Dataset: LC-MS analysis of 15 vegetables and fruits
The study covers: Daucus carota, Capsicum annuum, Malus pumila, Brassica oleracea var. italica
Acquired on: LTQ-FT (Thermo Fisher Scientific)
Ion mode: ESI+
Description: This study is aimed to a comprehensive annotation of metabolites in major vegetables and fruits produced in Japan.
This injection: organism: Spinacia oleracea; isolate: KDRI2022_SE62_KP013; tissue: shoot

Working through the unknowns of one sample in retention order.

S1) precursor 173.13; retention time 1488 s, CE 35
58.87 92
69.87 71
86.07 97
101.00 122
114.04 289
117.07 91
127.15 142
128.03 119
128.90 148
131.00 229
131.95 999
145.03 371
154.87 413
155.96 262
Best ion formula, uncertain: C8H17N2O2+. This spectrum alone may not be enough to confirm it.

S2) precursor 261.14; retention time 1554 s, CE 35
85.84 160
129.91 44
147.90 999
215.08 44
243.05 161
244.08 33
Best ion formula, uncertain: C11H21N2O5+. This spectrum alone may not be enough to confirm it.

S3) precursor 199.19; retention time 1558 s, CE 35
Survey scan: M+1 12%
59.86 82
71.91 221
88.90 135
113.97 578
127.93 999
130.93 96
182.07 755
Best ion formula, uncertain: C10H23N4+. This spectrum alone may not be enough to confirm it.

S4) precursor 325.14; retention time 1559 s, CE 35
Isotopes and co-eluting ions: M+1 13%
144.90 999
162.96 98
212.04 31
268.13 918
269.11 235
Best ion formula, uncertain: C15H21N2O6+. This spectrum alone may not be enough to confirm it.

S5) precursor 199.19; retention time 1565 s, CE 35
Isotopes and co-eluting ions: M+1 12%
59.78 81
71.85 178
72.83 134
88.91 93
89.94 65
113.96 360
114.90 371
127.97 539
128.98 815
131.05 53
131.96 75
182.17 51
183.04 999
Best ion formula, uncertain: C10H23N4+. This spectrum alone may not be enough to confirm it.

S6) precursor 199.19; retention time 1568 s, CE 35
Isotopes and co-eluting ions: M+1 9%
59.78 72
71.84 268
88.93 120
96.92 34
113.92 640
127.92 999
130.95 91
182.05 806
Best ion formula, uncertain: C10H23N4+. This spectrum alone may not be enough to confirm it.

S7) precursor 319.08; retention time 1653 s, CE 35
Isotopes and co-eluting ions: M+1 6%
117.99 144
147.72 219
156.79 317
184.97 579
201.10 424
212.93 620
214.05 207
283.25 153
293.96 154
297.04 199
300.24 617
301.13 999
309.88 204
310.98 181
Best ion formula, uncertain: C20H15O2S+. This spectrum alone may not be enough to confirm it.

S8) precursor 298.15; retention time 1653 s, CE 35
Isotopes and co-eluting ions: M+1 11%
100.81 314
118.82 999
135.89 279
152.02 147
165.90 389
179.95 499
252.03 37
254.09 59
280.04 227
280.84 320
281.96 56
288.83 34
Best ion formula, uncertain: C11H24NO8+. This spectrum alone may not be enough to confirm it.

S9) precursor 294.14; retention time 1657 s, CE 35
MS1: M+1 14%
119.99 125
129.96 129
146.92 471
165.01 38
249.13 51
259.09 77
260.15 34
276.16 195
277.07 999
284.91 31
Best ion formula, uncertain: C14H20N3O4+. This spectrum alone may not be enough to confirm it.

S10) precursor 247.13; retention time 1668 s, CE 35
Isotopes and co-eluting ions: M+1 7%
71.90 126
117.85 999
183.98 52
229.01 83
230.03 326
Best ion formula, uncertain: C10H19N2O5+. This spectrum alone may not be enough to confirm it.

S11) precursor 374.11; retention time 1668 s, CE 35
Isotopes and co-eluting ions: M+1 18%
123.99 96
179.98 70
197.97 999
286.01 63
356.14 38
Best ion formula, uncertain: C15H20NO10+. This spectrum alone may not be enough to confirm it.

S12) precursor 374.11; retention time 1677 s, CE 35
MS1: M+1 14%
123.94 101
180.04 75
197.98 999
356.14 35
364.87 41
Best ion formula, uncertain: C15H20NO10+. This spectrum alone may not be enough to confirm it.

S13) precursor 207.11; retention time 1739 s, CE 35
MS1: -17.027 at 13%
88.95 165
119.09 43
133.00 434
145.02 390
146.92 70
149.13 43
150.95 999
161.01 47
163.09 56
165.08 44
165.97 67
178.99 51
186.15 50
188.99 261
Best ion formula, uncertain: C11H15N2O2+. This spectrum alone may not be enough to confirm it.

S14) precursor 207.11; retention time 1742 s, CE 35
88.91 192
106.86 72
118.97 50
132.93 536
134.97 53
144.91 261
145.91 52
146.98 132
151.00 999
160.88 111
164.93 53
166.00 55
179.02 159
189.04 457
Best ion formula, uncertain: C11H15N2O2+. This spectrum alone may not be enough to confirm it.

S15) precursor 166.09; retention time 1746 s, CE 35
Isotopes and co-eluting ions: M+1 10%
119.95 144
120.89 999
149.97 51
Best ion formula, uncertain: C9H12NO2+. This spectrum alone may not be enough to confirm it.
